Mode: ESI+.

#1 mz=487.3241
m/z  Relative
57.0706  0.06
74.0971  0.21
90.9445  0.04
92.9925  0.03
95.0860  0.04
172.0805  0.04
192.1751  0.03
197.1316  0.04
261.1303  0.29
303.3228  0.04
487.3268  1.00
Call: The ion is C24H48NaO8+. This scan alone may not settle the call. Retention time: 10.2 min.

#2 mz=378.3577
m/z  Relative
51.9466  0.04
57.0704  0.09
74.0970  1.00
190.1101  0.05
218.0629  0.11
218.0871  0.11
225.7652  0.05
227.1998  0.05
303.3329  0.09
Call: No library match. No confident formula. By mass alone: 74.0970 C4H12N+, 57.0704 C4H9+. Retention time: 10.2 min.

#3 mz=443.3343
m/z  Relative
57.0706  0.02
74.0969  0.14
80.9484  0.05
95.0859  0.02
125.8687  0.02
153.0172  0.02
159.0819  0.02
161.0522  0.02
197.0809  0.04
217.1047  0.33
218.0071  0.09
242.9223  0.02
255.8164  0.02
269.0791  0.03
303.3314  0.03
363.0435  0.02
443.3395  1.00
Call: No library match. No confident formula. By mass alone: 95.0859 C7H11+, 74.0969 C4H12N+. Retention time: 10.3 min.

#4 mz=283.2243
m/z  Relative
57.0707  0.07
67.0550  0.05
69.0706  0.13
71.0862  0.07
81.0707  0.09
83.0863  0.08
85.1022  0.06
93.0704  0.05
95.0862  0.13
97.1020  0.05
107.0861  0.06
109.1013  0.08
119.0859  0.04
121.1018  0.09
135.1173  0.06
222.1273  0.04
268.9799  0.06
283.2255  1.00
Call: Tentatively 2-(2-undecoxyethoxy)ethanol, CCCCCCCCCCCOCCOCCO or a related isomer (C15H32O3, [M+Na]+). Likely class: Organooxygen compounds. Another ion of the same compound would help confirm this. Retention time: 10.3 min.

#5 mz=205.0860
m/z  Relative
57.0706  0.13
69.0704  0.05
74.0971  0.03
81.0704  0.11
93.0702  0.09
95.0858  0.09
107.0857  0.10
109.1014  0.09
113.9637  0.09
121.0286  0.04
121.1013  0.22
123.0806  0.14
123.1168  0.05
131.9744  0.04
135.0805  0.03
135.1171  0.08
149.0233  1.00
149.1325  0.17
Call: Peaks explained: 149.0233 C8H5O3+, 123.0806 C8H11O+, 121.1013 C9H13+, 57.0706 C4H9+. Tentatively Monobutyl phthalate, CCCCOC(=O)c1ccccc1C(=O)O (C12H14O4, [M+H-H2O]+). Likely class: Benzene and substituted derivatives. Retention time: 10.3 min.
Possible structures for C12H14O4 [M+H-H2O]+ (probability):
  Monobutyl phthalate, CCCCOC(=O)c1ccccc1C(=O)O: 0.56
  other: 0.44

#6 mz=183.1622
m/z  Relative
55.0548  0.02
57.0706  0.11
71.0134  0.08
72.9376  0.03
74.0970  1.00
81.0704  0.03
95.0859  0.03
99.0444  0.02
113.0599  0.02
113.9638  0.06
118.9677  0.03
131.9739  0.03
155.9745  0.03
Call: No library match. No confident formula. By mass alone: 74.0970 C4H12N+. Retention time: 10.3 min.

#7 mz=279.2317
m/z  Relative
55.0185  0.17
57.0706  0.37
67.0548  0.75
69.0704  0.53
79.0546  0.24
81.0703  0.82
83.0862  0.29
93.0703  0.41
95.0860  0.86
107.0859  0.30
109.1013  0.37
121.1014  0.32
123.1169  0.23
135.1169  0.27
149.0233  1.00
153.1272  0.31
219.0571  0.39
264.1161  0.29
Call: The ion is C18H31O2+. Likely class: Fatty Acyls. Retention time: 10.3 min.

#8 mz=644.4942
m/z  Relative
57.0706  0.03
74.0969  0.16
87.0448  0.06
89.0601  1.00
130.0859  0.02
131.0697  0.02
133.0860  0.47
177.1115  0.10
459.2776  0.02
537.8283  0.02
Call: Main product ions: 133.0860 C6H13O3+, 89.0601 C4H9O2+. Tentatively CCCCCCCCCCCCOCCOCCOCCOCCOCCOCCOCCOCCOCCOCCO or a related isomer (C32H66O11, [M+NH4]+). Likely class: Organooxygen compounds. Retention time: 10.3 min.
Possible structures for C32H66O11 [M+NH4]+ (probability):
  CCCCCCCCCCCCOCCOCCOCCOCCOCCOCCOCCOCCOCCOCCO: 0.65
  other: 0.35

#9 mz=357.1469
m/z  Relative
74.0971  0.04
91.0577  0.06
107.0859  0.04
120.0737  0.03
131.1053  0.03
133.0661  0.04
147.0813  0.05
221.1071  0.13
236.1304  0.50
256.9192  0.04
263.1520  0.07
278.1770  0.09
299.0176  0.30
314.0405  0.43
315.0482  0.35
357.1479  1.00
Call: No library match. No confident formula. By mass alone: 107.0859 C8H11+, 74.0971 C4H12N+. Retention time: 10.3 min.

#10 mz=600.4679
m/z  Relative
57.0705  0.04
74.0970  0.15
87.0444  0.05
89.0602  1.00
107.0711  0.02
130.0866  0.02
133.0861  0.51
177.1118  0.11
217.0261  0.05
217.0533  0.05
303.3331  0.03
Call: Main product ions: 177.1118 C8H17O4+, 133.0861 C6H13O3+, 89.0602 C4H9O2+. Likely Polidocanol, CCCCCCCCCCCCOCCOCCOCCOCCOCCOCCOCCOCCOCCO or a close isomer (C30H62O10, [M+NH4]+). Likely class: Organooxygen compounds. Retention time: 10.3 min.
Possible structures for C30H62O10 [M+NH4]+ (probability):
  Polidocanol, CCCCCCCCCCCCOCCOCCOCCOCCOCCOCCOCCOCCOCCO: 0.88
  other: 0.12

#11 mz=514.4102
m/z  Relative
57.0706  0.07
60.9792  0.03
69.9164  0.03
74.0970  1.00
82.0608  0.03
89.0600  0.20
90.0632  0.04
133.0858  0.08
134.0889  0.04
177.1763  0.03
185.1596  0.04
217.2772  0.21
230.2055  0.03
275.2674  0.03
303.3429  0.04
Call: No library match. Formula candidates: C29H56NO6+ (40% of fragment height). By mass alone: 133.0858 C6H13O3+, 89.0600 C4H9O2+, 74.0970 C4H12N+. Commonly read as 89.0600 (polyethylene glycol unit), though other structures fit. Retention time: 10.4 min.

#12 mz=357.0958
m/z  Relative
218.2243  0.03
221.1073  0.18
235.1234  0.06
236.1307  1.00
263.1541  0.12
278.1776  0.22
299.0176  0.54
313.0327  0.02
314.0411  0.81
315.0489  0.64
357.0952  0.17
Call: Best ion formula, uncertain: C19H22BrN2+. Retention time: 10.4 min.

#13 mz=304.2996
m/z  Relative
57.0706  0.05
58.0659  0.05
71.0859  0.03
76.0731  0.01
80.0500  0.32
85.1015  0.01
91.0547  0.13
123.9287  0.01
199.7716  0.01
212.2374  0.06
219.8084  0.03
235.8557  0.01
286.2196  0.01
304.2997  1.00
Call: Peaks explained: 212.2374 C14H30N+, 91.0547 C7H7+, 80.0500 C5H6N+, 71.0859 C5H11+, 58.0659 C3H8N+, 57.0706 C4H9+. Tentatively Benzododecinium, CCCCCCCCCCCC[N+](C)(C)Cc1ccccc1 or a related isomer (C21H38N, [M]+). Retention time: 10.4 min.
Possible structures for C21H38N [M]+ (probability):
  Benzododecinium, CCCCCCCCCCCC[N+](C)(C)Cc1ccccc1: 0.70
  Cetylpyridinium, CCCCCCCCCCCCCCCC[n+]1ccccc1: 0.06
  other: 0.24

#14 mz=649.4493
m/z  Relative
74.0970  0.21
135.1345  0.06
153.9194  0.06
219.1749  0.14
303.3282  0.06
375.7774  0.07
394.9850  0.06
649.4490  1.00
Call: The ion is C32H66NaO11+. Another ion of the same compound would help confirm this. Retention time: 10.4 min.

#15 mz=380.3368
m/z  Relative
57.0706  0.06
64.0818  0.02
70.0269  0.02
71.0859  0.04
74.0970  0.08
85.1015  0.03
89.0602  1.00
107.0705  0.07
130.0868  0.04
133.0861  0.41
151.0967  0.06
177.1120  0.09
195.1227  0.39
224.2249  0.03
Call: Main product ions: 195.1227 C8H19O5+, 151.0967 C6H15O4+, 107.0705 C4H11O3+, 57.0706 C4H9+. Likely 3,6,9,12-Tetraoxatetracosan-1-ol, CCCCCCCCCCCCOCCOCCOCCOCCO or a close isomer (C20H42O5, [M+NH4]+). Likely class: Organooxygen compounds. Retention time: 10.4 min.
Possible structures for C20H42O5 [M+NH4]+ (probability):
  3,6,9,12-Tetraoxatetracosan-1-ol, CCCCCCCCCCCCOCCOCCOCCOCCO: 0.79
  2-[2-[2-[2-(5-methylundecoxy)ethoxy]ethoxy]ethoxy]ethanol, CCCCCCC(C)CCCCOCCOCCOCCOCCO: 0.05
  other: 0.16

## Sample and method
Source given for the study: environmental samples
Acquired on: Q Exactive HF
Study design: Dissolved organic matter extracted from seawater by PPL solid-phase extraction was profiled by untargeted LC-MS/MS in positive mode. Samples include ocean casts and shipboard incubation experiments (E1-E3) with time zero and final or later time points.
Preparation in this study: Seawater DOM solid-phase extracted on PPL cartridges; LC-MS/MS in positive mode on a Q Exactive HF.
Sample: setting: ocean cast 43; method: LC-MS/MS positive mode, Q Exactive HF; extract: PPL solid-phase extraction; material: seawater dissolved organic matter
Title: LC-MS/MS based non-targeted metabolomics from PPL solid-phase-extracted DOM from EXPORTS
Keywords: DOM, LC-MS/MS
